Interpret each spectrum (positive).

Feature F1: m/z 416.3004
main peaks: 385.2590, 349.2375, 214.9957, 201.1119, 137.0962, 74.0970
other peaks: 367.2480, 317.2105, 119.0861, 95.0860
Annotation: Tentative composition C22H42NO6+. Confidence 0.82. RT = 10.4 min.
Annotated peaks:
- 95.0860: C7H11+
- 119.0861: C9H11+
- 137.0962: C9H13O+
- 201.1119: C10H17O4+
- 349.2375: C21H33O4+ loss of CH9NO2
- 367.2480: C21H35O5+ loss of CH7NO
- 385.2590: C21H37O6+ loss of CH5N

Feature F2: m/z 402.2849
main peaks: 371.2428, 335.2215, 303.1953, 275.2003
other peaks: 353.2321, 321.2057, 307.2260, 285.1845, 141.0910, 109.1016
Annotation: Likely formula C21H36O6 ([M+NH4]+, ion C21H40NO6+). Confidence 0.90. RT = 10.4 min.
Annotated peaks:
- 109.1016: C8H13+
- 141.0910: C8H13O2+
- 275.2003: C18H27O2+
- 285.1845: C19H25O2+
- 303.1953: C19H27O3+ loss of C2H13NO3
- 321.2057: C19H29O4+ loss of C2H11NO2
- 335.2215: C20H31O4+ loss of CH9NO2
- 353.2321: C20H33O5+ loss of CH7NO
- 371.2428: C20H35O6+ loss of CH5N

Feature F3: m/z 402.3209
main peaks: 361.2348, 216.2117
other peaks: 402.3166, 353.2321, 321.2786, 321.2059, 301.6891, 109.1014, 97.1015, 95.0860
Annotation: The ion is C22H44NO5+. This scan alone may not settle the call. Much of the strong signal is not assigned to this ion. RT = 10.4 min

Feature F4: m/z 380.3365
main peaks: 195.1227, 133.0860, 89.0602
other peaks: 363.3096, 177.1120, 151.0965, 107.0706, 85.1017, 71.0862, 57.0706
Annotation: [M+NH4]+ of C20H42O5; a weak lead is 3,6,9,12-Tetraoxatetracosan-1-ol, CCCCCCCCCCCCOCCOCCOCCOCCO or something close to it. Confidence 0.68. RT = 10.5 min.
Annotated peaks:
- 57.0706: C4H9+
- 71.0862: C5H11+
- 85.1017: C6H13+
- 107.0706: C4H11O3+
- 151.0965: C6H15O4+
- 195.1227: C8H19O5+
Chance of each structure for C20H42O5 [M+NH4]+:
- 0.68 3,6,9,12-Tetraoxatetracosan-1-ol, CCCCCCCCCCCCOCCOCCOCCOCCO
- 0.09 2-[2-[2-(2-dodecan-2-yloxyethoxy)ethoxy]ethoxy]ethanol, CCCCCCCCCCC(C)OCCOCCOCCOCCO
- 0.06 2-[2-[2-(2-dodecan-3-yloxyethoxy)ethoxy]ethoxy]ethanol, CCCCCCCCCC(CC)OCCOCCOCCOCCO
- 0.17 none of these

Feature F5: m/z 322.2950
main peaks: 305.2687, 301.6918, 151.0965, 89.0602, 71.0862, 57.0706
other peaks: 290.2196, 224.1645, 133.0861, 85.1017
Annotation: [M+NH4]+ of C17H36O4; a weak lead is 2-[2-(2-undecoxyethoxy)ethoxy]ethanol, CCCCCCCCCCCOCCOCCOCCO or something close to it. Likely class: Organooxygen compounds. Confidence 0.70. RT = 10.5 min.
Annotated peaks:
- 57.0706: C4H9+
- 71.0862: C5H11+
- 85.1017: C6H13+
- 151.0965: C6H15O4+
- 305.2687: C17H37O4+ loss of NH3
Chance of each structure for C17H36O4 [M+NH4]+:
- 0.70 2-[2-(2-undecoxyethoxy)ethoxy]ethanol, CCCCCCCCCCCOCCOCCOCCO
- 0.30 none of these

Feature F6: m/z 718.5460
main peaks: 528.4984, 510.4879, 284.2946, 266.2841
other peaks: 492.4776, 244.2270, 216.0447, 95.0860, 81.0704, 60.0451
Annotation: Likely formula C39H75NO10 ([M+H]+, ion C39H76NO10+). Confidence 0.93. RT = 10.5 min.
Annotated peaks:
- 60.0451: C2H6NO+
- 81.0704: C6H9+
- 95.0860: C7H11+
- 244.2270: C14H30NO2+
- 266.2841: C18H36N+
- 284.2946: C18H38NO+
- 492.4776: C32H62NO2+
- 510.4879: C32H64NO3+
- 528.4984: C32H66NO4+
Chance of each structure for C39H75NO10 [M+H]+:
- 0.16 CCCCCCCCCCCCCCCC(O)C(COC1OC(C(=O)OC)C(O)C(O)C1O)NC(=O)C(O)CCCCCCCCCCCC
- 0.84 none of these

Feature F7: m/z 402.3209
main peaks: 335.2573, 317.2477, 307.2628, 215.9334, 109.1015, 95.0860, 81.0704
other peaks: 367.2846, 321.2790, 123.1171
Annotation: Likely formula C22H40O5 ([M+NH4]+, ion C22H44NO5+). Confidence 0.85. RT = 10.6 min.
Annotated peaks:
- 81.0704: C6H9+
- 95.0860: C7H11+
- 109.1015: C8H13+
- 123.1171: C9H15+
- 307.2628: C20H35O2+ loss of C2H9NO3
- 317.2477: C21H33O2+ loss of CH11NO3
- 321.2790: C21H37O2+ loss of CH7NO3
- 367.2846: C22H39O4+ loss of H2O + NH3

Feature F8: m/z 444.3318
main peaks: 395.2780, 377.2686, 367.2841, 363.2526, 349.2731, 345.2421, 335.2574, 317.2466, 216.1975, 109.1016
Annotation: Tentative composition C24H46NO6+. Confidence 0.84. RT = 10.6 min.
Annotated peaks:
- 109.1016: C8H13+
- 345.2421: C22H33O3+ loss of C2H13NO3
- 363.2526: C22H35O4+ loss of C2H11NO2
- 367.2841: C22H39O4+ loss of C2H7NO2
- 377.2686: C23H37O4+ loss of CH9NO2

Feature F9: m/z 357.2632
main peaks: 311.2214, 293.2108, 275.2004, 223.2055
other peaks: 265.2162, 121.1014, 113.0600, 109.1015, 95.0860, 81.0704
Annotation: Likely formula C20H36O5 ([M+H]+, ion C20H37O5+). Confidence 0.89. RT = 10.6 min.
Annotated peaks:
- 81.0704: C6H9+
- 95.0860: C7H11+
- 109.1015: C8H13+
- 113.0600: C6H9O2+
- 121.1014: C9H13+
- 223.2055: C15H27O+
- 265.2162: C17H29O2+ loss of C3H8O3
- 275.2004: C18H27O2+ loss of C2H10O3
- 293.2108: C18H29O3+ loss of C2H8O2
- 311.2214: C18H31O4+ loss of C2H6O

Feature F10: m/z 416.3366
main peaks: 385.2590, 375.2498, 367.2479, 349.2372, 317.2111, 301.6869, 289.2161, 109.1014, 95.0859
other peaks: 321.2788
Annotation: Tentative composition C23H46NO5+. This scan alone may not settle the call. RT = 10.7 min

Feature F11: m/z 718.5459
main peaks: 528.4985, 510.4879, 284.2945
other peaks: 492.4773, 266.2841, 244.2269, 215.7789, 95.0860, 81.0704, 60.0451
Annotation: Likely formula C39H75NO10 ([M+H]+, ion C39H76NO10+). Confidence 0.93. RT = 10.7 min.
Annotated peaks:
- 60.0451: C2H6NO+
- 81.0704: C6H9+
- 95.0860: C7H11+
- 244.2269: C14H30NO2+
- 266.2841: C18H36N+
- 284.2945: C18H38NO+
- 492.4773: C32H62NO2+
- 510.4879: C32H64NO3+
- 528.4985: C32H66NO4+
Chance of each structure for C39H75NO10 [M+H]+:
- 0.16 CCCCCCCCCCCCCCCC(O)C(COC1OC(C(=O)OC)C(O)C(O)C1O)NC(=O)C(O)CCCCCCCCCCCC
- 0.84 none of these

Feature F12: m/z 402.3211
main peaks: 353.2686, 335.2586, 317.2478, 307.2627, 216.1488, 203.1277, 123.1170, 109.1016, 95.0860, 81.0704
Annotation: Likely formula C22H40O5 ([M+NH4]+, ion C22H44NO5+). Confidence 0.93. RT = 10.7 min.
Annotated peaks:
- 81.0704: C6H9+
- 95.0860: C7H11+
- 109.1016: C8H13+
- 123.1170: C9H15+
- 203.1277: C10H19O4+
- 317.2478: C21H33O2+ loss of CH11NO3
- 335.2586: C21H35O3+ loss of CH9NO2
- 353.2686: C21H37O4+ loss of CH7NO

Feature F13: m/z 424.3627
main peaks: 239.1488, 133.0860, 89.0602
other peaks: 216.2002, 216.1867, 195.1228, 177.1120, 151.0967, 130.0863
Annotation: Likely Laureth-5, CCCCCCCCCCCCOCCOCCOCCOCCOCCO or a close isomer (C22H46O6, [M+NH4]+). Likely class: Organooxygen compounds. Confidence 0.77. RT = 10.7 min.
Annotated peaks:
- 151.0967: C6H15O4+
- 195.1228: C8H19O5+
- 239.1488: C10H23O6+
Chance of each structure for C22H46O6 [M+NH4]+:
- 0.48 Laureth-5, CCCCCCCCCCCCOCCOCCOCCOCCOCCO
- 0.17 CCCCCCCCCCC(C)OCCOCCOCCOCCOCCO
- 0.09 CCCCCCCCCC(CC)OCCOCCOCCOCCOCCO
- 0.04 CCCCCCCC(CCCC)OCCOCCOCCOCCOCCO
- 0.22 none of these

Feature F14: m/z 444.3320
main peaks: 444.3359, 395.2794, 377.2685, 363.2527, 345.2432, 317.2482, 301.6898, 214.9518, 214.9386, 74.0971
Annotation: The ion is C24H46NO6+. This scan alone may not settle the call. Confidence 0.93. RT = 10.7 min.
Annotated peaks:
- 317.2482: C21H33O2+
- 345.2432: C22H33O3+ loss of C2H13NO3
- 363.2527: C22H35O4+ loss of C2H11NO2
- 377.2685: C23H37O4+ loss of CH9NO2
- 395.2794: C23H39O5+ loss of CH7NO
- 444.3359: C24H46NO6+ precursor

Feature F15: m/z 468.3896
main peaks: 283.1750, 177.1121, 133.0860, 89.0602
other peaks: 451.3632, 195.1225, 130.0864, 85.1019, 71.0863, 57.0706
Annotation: Likely formula C24H50O7 ([M+NH4]+, ion C24H54NO7+). Confidence 0.83. RT = 10.7 min.
Annotated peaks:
- 57.0706: C4H9+
- 71.0863: C5H11+
- 85.1019: C6H13+
- 195.1225: C8H19O5+
- 283.1750: C12H27O7+
- 451.3632: C24H51O7+ loss of NH3
Chance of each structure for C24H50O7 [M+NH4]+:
- 0.38 Hexaethylene glycol monododecyl ether, CCCCCCCCCCCCOCCOCCOCCOCCOCCOCCO
- 0.05 CCCCCCCCCCC(C)OCCOCCOCCOCCOCCOCCO (in silico)
- 0.57 none of these

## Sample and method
Source given for the study: Synechococcus and Environmental
Mass spectrometer: Q-Exactive HF
Preparation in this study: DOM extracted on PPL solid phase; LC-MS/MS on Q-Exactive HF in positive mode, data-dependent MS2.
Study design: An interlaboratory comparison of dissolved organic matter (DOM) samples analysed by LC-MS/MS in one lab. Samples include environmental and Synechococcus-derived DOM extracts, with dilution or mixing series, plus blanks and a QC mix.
Method: Q-Exactive HF, positive mode, MS2
Project: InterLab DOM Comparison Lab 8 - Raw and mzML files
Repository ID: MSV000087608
